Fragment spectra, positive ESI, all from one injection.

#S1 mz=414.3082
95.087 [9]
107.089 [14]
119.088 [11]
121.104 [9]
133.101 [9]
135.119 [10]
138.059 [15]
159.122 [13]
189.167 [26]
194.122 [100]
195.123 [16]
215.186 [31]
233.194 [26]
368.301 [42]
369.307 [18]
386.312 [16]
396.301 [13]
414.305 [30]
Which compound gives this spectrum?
Mass differences fit H2O to 396.301. Low-mass fragments fit 135.119 C10H15+, 133.101 C10H13+. tR 9.2 min.

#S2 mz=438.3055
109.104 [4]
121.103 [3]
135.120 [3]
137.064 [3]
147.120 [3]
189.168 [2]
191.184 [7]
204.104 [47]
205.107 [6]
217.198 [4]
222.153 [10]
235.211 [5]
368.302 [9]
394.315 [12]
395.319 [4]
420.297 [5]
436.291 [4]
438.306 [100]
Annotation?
Mass differences fit H2O to 420.297. Low-mass fragments fit 121.103 C9H13+. Tentative formulas, best first: C25H44NO3S+ (score 0.28, explains 64%). tR 8.8 min.

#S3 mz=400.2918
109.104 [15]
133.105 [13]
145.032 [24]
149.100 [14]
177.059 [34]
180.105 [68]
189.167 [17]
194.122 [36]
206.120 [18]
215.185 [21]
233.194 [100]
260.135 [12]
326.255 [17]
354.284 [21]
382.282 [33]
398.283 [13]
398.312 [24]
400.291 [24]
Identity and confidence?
No confident match or formula. tR 8.8 min.

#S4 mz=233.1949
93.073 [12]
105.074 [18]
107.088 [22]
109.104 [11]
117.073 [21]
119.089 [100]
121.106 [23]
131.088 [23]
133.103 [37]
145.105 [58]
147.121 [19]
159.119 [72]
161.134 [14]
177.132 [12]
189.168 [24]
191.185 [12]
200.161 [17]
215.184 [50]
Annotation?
Mass differences fit C2H2O to 191.185. tR 8.7 min.

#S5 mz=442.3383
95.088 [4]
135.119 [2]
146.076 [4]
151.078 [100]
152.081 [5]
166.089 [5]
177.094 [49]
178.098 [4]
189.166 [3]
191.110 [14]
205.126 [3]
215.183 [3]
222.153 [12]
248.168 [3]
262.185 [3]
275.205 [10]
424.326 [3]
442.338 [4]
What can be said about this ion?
Best ion formula, uncertain: C21H48NO8+. This spectrum alone may not be enough to confirm it. Much of the strong signal is not assigned to this ion. tR 9.5 min.

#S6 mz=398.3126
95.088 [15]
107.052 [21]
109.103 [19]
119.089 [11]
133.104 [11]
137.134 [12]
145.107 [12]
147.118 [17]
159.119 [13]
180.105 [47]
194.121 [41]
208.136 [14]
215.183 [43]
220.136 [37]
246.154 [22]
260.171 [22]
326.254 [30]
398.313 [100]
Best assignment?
Low-mass fragments fit 147.118 C11H15+, 137.134 C10H17+. tR 9.2 min.

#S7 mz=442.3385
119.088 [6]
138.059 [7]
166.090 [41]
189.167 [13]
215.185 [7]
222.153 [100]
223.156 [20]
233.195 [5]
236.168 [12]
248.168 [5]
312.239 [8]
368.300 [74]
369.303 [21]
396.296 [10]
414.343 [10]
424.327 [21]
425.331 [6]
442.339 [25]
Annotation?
Best ion formula, uncertain: C21H48NO8+. This spectrum alone may not be enough to confirm it. Much of the strong signal is not assigned to this ion. tR 9.3 min.

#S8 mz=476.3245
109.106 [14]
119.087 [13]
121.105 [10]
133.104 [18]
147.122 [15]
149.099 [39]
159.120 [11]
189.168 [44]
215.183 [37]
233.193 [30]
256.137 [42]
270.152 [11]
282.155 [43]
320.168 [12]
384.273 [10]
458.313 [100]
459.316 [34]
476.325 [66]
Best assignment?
Low-mass fragments fit 119.087 C9H11+. tR 9.3 min.

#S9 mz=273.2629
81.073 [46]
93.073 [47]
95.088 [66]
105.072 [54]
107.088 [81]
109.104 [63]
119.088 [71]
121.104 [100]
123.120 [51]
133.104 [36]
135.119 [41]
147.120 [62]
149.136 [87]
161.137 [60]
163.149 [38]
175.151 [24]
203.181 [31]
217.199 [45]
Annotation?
Not annotated. tR 9.0 min.

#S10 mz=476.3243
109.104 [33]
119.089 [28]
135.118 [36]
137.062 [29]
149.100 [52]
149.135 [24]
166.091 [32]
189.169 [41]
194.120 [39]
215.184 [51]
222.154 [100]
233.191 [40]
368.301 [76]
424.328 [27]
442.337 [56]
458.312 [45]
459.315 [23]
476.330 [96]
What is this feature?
Low-mass fragments fit 149.135 C11H17+, 135.118 C10H15+. tR 9.3 min.

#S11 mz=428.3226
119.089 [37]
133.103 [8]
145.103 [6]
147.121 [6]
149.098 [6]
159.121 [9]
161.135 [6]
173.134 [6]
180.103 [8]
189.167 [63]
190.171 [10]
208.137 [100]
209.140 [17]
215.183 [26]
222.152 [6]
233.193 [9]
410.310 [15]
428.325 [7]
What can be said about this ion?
Low-mass fragments fit 173.134 C13H17+, 161.135 C12H17+, 145.103 C11H13+, 133.103 C10H13+. tR 9.5 min.

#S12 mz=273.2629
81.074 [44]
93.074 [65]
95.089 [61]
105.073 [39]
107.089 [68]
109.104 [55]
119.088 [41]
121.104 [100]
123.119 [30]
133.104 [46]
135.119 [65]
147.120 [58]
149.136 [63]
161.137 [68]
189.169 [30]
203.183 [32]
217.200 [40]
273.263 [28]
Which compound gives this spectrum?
Not annotated. tR 8.8 min.

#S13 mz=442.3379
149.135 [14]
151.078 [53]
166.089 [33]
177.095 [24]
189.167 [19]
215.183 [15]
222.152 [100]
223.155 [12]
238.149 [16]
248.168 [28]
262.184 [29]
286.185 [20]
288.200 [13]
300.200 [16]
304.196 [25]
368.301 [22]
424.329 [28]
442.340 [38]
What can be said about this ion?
Mass differences fit H2O to 424.329. tR 9.4 min.

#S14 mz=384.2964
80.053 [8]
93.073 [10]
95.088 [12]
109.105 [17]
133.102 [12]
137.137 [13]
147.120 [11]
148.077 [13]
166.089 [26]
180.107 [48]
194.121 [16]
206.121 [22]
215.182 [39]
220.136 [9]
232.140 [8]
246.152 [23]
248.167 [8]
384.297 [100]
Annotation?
Low-mass fragments fit 133.102 C10H13+. tR 9.0 min.

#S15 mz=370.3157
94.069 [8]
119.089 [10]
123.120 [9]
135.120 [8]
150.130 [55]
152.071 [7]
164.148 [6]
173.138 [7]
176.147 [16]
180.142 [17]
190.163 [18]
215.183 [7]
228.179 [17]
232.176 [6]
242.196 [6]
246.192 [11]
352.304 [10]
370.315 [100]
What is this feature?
Unknown. tR 9.6 min.

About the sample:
Source given for the study: food metagenome
Mass spectrometer: maXis
Preparation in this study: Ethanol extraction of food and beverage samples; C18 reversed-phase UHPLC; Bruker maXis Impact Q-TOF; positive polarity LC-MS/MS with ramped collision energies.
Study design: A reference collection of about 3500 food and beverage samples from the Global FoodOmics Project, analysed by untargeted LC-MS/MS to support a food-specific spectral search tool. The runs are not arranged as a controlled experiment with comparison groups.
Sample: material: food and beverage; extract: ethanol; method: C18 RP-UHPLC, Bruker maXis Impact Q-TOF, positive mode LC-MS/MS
Data set: Global Foodomics dataset 3500
Repository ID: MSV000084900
